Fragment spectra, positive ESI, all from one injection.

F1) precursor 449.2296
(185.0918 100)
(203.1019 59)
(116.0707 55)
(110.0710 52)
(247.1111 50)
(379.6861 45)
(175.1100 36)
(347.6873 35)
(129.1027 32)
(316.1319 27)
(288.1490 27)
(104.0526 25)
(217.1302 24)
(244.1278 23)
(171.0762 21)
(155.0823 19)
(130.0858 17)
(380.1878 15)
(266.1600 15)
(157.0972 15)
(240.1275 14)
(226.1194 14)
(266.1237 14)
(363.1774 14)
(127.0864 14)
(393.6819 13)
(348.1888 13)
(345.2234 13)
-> Low-mass fragments fit 129.1027 C6H13N2O+, 116.0707 C5H10NO2+. Retention 3.8 min.

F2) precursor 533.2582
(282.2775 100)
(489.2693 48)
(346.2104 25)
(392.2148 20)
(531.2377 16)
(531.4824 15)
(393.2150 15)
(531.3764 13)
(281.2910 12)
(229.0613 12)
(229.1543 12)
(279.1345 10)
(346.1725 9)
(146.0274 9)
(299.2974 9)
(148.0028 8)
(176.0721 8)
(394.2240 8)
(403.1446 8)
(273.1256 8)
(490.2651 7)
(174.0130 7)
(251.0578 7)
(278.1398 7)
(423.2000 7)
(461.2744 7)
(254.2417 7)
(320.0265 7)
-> Neutral losses: CO2 to 489.2693. Retention 10.6 min.

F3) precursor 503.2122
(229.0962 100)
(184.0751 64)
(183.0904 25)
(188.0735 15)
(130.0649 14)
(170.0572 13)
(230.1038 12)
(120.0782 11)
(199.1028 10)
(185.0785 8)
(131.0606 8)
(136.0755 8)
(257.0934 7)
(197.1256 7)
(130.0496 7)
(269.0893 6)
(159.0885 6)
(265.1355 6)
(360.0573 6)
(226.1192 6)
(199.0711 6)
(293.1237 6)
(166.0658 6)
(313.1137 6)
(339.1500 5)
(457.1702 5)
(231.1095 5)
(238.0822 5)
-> Low-mass fragments fit 130.0649 C9H8N+, 130.0496 C5H8NO3+. Retention 13.1 min.

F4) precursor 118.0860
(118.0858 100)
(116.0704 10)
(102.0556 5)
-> Ion formula C5H12NO2+; adduct and structure open. Retention 1.1 min.

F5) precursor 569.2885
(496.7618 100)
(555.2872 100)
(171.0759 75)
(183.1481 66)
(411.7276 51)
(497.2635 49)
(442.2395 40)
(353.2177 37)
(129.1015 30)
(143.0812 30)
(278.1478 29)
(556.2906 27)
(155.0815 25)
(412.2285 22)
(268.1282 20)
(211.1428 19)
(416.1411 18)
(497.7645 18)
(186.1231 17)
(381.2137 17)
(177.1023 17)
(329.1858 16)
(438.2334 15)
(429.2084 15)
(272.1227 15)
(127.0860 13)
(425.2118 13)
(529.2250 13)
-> Low-mass fragments fit 171.0759 C7H11N2O3+. Retention 3.8 min.

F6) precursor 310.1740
(264.1706 100) C14H22N3O2+
(179.0821 82) C9H11N2O2+
(151.0843 50)
(185.0708 29)
(310.1707 20)
(197.0937 18) C12H11N3+•
(265.1760 15)
(180.0801 12) C13H10N+
(196.1158 11)
(167.0613 9)
(220.1113 8)
(165.1008 7) C9H13N2O+
(133.0621 7)
(198.0970 7)
(116.9725 6)
(96.0835 6)
(175.1120 6) C12H15O+
(266.1239 6)
(153.1064 6)
(194.0631 6)
(137.1045 6)
(208.1059 6)
(111.0890 5)
(246.1583 5) C14H20N3O+
(123.0468 5)
(213.0605 5)
(207.1077 5)
(120.0817 5)
-> Best ion formula, uncertain: C15H24N3O4+. A better scan would help confirm this. Retention 8.2 min.

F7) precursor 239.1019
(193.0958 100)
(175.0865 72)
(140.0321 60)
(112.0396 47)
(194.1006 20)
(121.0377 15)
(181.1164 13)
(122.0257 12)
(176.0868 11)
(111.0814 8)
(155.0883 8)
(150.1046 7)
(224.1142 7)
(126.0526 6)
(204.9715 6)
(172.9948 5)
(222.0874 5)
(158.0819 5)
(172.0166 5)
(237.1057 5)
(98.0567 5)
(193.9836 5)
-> Neutral losses: CH2O2 to 193.0958, CH2O2 + H2O to 175.0865. Low-mass fragments fit 112.0396 C5H6NO2+. Retention 7.5 min.

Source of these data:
Organism or sample type: Cutibacterium acnes
Instrument: maXis
Study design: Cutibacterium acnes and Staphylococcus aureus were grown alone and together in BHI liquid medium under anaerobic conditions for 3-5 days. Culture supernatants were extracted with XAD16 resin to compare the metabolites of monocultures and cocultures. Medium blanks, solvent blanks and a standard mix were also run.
Run details: material: culture supernatant XAD16 extract; setting: anaerobic culture; method: C18 reversed phase, ESI positive, maXis Q-TOF; treatment: monoculture; medium: BHI liquid medium; strain: KPA171202
Study: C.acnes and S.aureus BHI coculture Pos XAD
